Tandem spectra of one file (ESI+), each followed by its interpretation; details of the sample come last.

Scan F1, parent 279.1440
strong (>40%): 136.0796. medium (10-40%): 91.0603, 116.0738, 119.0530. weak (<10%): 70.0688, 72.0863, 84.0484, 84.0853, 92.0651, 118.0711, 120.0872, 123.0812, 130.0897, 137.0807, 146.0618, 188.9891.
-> Tentative composition C12H23O7+. The call may need more than this one scan. Some main peaks are unassigned, so the spectrum may be mixed. RT = 87 s

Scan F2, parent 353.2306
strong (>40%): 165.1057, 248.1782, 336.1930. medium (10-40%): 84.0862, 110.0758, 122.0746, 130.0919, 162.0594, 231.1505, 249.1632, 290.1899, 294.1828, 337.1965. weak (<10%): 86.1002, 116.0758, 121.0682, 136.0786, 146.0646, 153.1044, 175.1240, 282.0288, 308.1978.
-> No confident formula. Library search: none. RT = 165 s

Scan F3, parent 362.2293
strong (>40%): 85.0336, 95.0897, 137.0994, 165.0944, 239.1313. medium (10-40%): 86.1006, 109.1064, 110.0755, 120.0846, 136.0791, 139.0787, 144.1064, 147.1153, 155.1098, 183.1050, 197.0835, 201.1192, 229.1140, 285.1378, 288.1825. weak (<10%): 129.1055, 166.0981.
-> No confident formula. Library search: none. RT = 179 s

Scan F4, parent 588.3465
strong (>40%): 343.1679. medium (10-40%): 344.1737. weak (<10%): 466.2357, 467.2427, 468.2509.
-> Candidate ion formulas, none certain: C33H51NO6P+ 0.14. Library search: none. RT = 261 s

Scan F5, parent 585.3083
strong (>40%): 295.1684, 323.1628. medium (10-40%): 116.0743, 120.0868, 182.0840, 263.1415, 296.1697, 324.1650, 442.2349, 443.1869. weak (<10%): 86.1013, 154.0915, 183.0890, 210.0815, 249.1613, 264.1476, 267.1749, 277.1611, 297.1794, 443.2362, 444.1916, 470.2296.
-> Tentative composition C34H41N4O5+. Another ion of the same compound would help confirm this. RT = 282 s.
Peaks: m/z 470.2296 C32H28N3O+ (loss of C2H13NO4); m/z 443.1869 C28H27O5+ (loss of C6H14N4); m/z 442.2349 C24H32N3O5+ (loss of C10H9N); m/z 323.1628 C16H23N2O5+; m/z 277.1611 C20H21O+; m/z 267.1749 C19H23O+; m/z 263.1415 C14H19N2O3+; m/z 249.1613 C14H21N2O2+

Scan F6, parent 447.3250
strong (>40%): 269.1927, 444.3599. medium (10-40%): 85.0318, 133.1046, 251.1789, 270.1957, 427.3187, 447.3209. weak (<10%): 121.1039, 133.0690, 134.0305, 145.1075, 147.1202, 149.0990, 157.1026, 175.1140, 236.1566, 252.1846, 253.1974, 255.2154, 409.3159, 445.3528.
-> Neutral losses: HF to 427.3187. No confident formula. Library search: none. RT = 341 s

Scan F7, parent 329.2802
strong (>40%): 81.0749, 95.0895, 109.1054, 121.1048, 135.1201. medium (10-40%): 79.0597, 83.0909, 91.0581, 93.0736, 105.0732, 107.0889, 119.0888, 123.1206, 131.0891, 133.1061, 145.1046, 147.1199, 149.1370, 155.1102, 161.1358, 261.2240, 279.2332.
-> No confident formula. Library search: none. RT = 397 s

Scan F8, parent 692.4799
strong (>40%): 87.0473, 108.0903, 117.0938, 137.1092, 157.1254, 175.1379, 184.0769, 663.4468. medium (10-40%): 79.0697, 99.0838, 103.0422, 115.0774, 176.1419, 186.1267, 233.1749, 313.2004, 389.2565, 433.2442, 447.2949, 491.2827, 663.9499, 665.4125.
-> No confident formula. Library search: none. RT = 504 s

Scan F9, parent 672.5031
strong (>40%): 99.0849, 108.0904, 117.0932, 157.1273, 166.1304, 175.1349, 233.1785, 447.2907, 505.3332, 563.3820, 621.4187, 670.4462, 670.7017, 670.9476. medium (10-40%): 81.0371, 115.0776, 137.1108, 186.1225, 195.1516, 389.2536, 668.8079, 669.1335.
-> No confident formula. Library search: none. RT = 676 s

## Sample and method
Species: Mus musculus
MS platform: impact
Method: LC-MS C18 positive ESI, maXis Impact
Health: Chagas disease (infected)
Material: feces
Latitude and longitude as deposited: 32.84 N, 117.26 W
Treatment: Trypanosoma cruzi infection (CL+Luc)
Infection phase: post
Extract: 50% methanol
Time: day 64 post-infection
